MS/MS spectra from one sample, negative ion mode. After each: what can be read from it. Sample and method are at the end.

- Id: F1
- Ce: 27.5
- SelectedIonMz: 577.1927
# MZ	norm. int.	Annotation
59.0138	1.00	C2H3O2-
71.0138	0.03
93.0347	0.03
121.0295	0.13	C7H5O2-
161.0458	0.03
191.0561	0.06	C7H11O6-
340.0949	0.28	C19H16O6-•
355.1186	0.46	C20H19O6-
356.1221	0.03
Interpretation: [M+CH3COO]- of C26H30O11; a weak lead is simplexoside, COc1cc(C2OCC3C(c4ccc5c(c4)OCO5)OCC23)ccc1OC1OC(CO)C(O)C(O)C1O or something close to it.
Ranked candidates for C26H30O11 [M+CH3COO]-: 22% simplexoside, COc1cc(C2OCC3C(c4ccc5c(c4)OCO5)OCC23)ccc1OC1OC(CO)C(O)C(O)C1O | 78% something else

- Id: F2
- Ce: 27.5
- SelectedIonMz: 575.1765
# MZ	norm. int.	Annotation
59.0138	0.67	C2H3O2-
67.0189	0.02
69.0346	0.02
71.0138	0.36	C3H3O2-
72.9932	0.02
73.0294	0.66	C3H5O2-
83.0138	0.16	C4H3O2-
85.0295	0.03	C4H5O2-
89.0245	0.07	C3H5O3-
101.0244	0.40	C4H5O3-
108.0219	0.02
113.0245	0.07	C5H5O3-
119.0349	0.01
131.0350	0.02
136.0165	0.02
143.0352	0.02
149.0457	0.02
151.0401	0.02
159.0450	0.02
160.0525	0.02
161.0455	0.06	C6H9O5-
165.0196	0.02
171.0456	0.02
187.0399	0.12	C11H7O3-
188.0479	0.41	C11H8O3-•
189.0536	0.03
203.0713	0.73	C12H11O3-
204.0741	0.02
338.0780	0.03
341.1028	0.02
353.1028	0.11	C20H17O6-
371.1133	0.08	C20H19O7-
515.1547	0.04
533.1668	0.06	C26H29O12- (loss of C2H2O)
575.1766	1.00	precursor
Interpretation: Tentative composition C28H31O13-.
Ranked candidates for C28H32O13 [M-H]-: 15% Podophyllotoxin, glucoside, COc1cc(C2c3cc4c(cc3C(OC3OC(CO)C(O)C(O)C3O)C3COC(=O)C23)OCO4)cc(OC)c1OC | 85% something else

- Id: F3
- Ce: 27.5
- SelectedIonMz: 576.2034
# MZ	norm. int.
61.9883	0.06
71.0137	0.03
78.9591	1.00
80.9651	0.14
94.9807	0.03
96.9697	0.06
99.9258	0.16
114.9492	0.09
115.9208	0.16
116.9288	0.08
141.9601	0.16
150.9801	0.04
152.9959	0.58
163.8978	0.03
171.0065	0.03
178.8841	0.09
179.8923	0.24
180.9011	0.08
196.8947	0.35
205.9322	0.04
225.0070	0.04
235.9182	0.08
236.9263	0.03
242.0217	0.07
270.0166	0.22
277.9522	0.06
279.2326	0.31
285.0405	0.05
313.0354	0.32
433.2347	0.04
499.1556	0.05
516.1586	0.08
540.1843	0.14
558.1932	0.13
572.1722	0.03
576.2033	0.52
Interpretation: Mass differences fit H2O to 558.1932, 2 H2O to 540.1843. No formula scored well. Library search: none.

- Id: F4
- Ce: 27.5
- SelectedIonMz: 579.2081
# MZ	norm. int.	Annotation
59.0138	0.12	C2H3O2-
61.9883	0.04
71.0138	0.07	C3H3O2-
85.0296	0.03
89.0245	0.04
101.0244	0.04	C4H5O3-
113.0251	0.02
123.0454	0.04
132.0581	0.16	C9H8O-•
133.0662	0.03
137.0973	0.10	C9H13O-
145.0662	0.03
149.0247	0.03
164.0480	0.09
167.0351	0.04
219.0308	0.02
234.0533	0.04
243.1753	0.39	C17H23O-
249.0767	0.05	C13H13O5-
269.1542	0.08
287.1653	1.00	C18H23O3-
288.1689	0.06
399.1088	0.07	C21H19O8- (loss of C7H16O5)
535.2203	0.03
564.1478	0.04
Interpretation: Tentative composition C28H35O13-.

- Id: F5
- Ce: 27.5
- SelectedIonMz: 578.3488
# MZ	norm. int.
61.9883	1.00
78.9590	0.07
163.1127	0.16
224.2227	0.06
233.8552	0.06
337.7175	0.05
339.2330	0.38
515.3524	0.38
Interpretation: Tentative formulas, best first: C28H53NO9P- (80% of fragment height). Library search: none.

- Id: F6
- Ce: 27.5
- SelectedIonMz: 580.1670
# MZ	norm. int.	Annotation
58.0297	0.04	C2H4NO-
59.0138	0.04	C2H3O2-
61.9883	0.02
71.0138	0.07	C3H3O2-
73.0297	0.02
85.0294	0.13	C4H5O2-
88.0404	0.66	C3H6NO2-
91.0553	0.05	C7H7-
93.0346	0.04
96.9605	0.03
101.0243	0.02
114.0198	0.05	C4H4NO3-
115.0036	0.15	C4H3O4-
125.0239	0.03
132.0303	1.00	C4H6NO4-
135.0453	0.05	C8H7O2-
164.0715	0.03
173.0452	0.09	C7H9O5-
191.0199	0.03
191.0562	0.65	C7H11O6-
192.0586	0.02
202.0862	0.03
206.0822	0.16	C11H12NO3-
228.0663	0.08	C13H10NO3-
229.0737	0.13
246.1487	0.02
250.0719	0.99	C12H12NO5-
251.0747	0.06
274.1450	0.03
300.1277	0.02
300.1594	0.03
326.1403	0.03
340.1248	0.02
344.1506	0.05	C19H22NO5-
362.1602	0.06
388.1424	0.02
Interpretation: Likely formula C26H31NO14 ([M-H]-, ion C26H30NO14-).

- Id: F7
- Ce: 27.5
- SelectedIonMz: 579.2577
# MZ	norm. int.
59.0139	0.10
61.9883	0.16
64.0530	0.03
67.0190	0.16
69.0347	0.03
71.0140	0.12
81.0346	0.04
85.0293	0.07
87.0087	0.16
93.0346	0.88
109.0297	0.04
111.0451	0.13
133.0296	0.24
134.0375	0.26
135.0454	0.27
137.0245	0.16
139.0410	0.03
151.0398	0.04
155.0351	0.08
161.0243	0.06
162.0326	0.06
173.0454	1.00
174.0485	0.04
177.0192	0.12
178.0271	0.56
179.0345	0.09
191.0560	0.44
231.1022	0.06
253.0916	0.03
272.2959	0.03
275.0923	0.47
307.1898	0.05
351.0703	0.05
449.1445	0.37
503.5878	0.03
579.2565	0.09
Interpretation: By mass alone: 111.0451 C6H7O2-, 93.0346 C6H5O-, 87.0087 C3H3O3-, 85.0293 C4H5O2-, 71.0140 C3H3O2-, 67.0190 C4H3O-, 59.0139 C2H3O2-. No formula scored well. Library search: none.

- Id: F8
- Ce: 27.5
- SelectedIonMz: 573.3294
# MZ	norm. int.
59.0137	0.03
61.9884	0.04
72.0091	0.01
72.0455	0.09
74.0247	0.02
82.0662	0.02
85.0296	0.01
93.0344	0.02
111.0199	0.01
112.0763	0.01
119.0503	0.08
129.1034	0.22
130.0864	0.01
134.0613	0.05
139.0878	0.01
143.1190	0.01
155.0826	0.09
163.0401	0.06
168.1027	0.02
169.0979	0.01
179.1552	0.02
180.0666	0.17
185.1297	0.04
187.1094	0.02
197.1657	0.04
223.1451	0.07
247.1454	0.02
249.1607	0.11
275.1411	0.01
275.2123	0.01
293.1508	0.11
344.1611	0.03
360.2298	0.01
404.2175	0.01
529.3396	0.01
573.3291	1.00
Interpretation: By mass alone: 155.0826 C7H11N2O2-, 143.1190 C7H15N2O-, 139.0878 C7H11N2O-, 129.1034 C6H13N2O-, 111.0199 C4H3N2O2-, 93.0344 C6H5O-, 85.0296 C4H5O2-, 82.0662 C5H8N-, 74.0247 C2H4NO2-, 72.0455 C3H6NO-, 72.0091 C2H2NO2-, 59.0137 C2H3O2-. Tentative formulas, best first: C30H45N4O7- (90% of fragment height). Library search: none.

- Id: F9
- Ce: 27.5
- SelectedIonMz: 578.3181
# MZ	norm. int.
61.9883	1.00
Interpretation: Tentative composition C32H44N5O3S-.

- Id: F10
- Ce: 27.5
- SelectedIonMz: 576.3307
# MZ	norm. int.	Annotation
59.0138	0.27	C2H3O2-
78.9590	0.25	O3P-
152.9958	0.04
168.0432	0.04	C4H11NO4P-
224.0692	0.11	C7H15NO5P-
242.0808	0.03
277.2170	1.00	C18H29O2-
278.2208	0.05
502.2941	0.86	C25H45NO7P- (loss of C3H6O2)
503.2983	0.08
Interpretation: Likely formula C26H48NO7P ([M+CH3COO]-, ion C28H51NO9P-). Class: Glycerophospholipids.

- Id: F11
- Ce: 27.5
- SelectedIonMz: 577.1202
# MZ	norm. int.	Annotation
59.0138	0.04
61.9882	0.05
85.0295	0.03
149.0244	0.02
165.9909	0.02
223.0611	0.02
242.0218	0.03
243.0298	0.02
270.0170	0.23
271.0246	0.43
285.0407	0.09	C15H9O6-
299.0197	0.23
313.0353	0.27	C16H9O7-
314.0433	0.34	C16H10O7-•
328.0594	0.04
329.0667	1.00	C17H13O7-
330.0698	0.05
518.1076	0.02
533.1300	0.21	C25H25O13- (loss of CO2)
Interpretation: Likely tricin 7-(6-malonylglucoside), COc1cc(-c2cc(=O)c3c(O)cc(OC4OC(COC(=O)CC(=O)O)C(O)C(O)C4O)cc3o2)cc(OC)c1O or a close isomer (C26H26O15, [M-H]-).

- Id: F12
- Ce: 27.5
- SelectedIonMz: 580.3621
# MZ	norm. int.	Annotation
59.0138	0.14	C2H3O2-
61.9883	0.05
78.9590	0.06	O3P-
242.0785	0.02
281.2486	1.00	C18H33O2-
282.2523	0.05
506.3250	0.37	C25H49NO7P- (loss of C3H6O2)
507.3293	0.02
Interpretation: Tentatively the lipid LPC 18:1 (C26H52NO7P, [M+CH3COO]-).

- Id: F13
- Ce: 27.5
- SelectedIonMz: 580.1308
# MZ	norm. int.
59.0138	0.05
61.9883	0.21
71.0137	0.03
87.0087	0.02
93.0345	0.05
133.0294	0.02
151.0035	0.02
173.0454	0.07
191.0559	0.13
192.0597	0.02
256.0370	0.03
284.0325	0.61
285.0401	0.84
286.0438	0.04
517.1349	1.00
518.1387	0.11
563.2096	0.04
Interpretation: Tentative composition C25H26NO15-.

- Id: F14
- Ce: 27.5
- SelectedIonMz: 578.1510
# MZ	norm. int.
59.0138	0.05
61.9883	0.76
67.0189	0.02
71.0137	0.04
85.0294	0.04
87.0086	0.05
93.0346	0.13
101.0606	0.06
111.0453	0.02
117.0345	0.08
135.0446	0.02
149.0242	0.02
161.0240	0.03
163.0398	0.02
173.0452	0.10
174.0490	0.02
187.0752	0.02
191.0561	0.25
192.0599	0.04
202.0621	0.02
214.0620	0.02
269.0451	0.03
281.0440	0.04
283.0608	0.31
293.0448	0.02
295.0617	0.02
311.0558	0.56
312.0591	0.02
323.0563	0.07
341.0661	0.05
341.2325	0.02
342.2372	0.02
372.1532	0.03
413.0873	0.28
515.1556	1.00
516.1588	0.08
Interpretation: By mass alone: 93.0346 C6H5O-, 87.0086 C3H3O3-. No formula scored well. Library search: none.

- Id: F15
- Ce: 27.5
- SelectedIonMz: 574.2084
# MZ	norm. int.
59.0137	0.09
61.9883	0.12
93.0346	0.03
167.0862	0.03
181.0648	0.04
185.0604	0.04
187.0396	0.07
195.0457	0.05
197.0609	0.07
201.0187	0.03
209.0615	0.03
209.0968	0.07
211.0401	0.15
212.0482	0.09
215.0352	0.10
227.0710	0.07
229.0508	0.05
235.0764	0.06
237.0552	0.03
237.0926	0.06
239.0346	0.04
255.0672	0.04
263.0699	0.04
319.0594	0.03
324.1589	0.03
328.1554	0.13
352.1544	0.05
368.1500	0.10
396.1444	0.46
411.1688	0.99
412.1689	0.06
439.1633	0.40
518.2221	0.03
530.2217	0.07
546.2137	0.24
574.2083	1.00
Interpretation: Mass differences fit CO to 546.2137. Tentative formulas, best first: C24H36N3O11S- (97% of fragment height). Assuming C24H36N3O11S-: fragment formulas: 546.2137 C23H36N3O10S-, 439.1633 C21H27O10-, 396.1444 C14H26N3O8S-, 59.0137 C2H3O2-. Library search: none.

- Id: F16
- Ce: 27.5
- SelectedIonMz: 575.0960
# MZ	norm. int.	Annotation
59.0137	0.04	C2H3O2-
61.9884	0.04
85.0294	0.05	C4H5O2-
134.0378	0.02
135.0449	0.02
149.0246	0.03
164.9829	0.03
170.0374	0.03
172.0165	0.05
201.0192	0.02
202.0272	0.09
214.0281	0.03
230.0221	0.07
242.0229	0.04
258.0172	0.13
285.0023	0.03
286.0120	0.24
301.0355	0.02
314.0068	0.23
315.0145	0.15
329.0303	1.00	C16H9O8-
330.0365	0.18
442.2187	0.02
Interpretation: Tentative composition C27H24ClO12-.

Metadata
Organism listed for the study: Zanthoxylum armatum
Acquired on: Q Exactive
Dataset: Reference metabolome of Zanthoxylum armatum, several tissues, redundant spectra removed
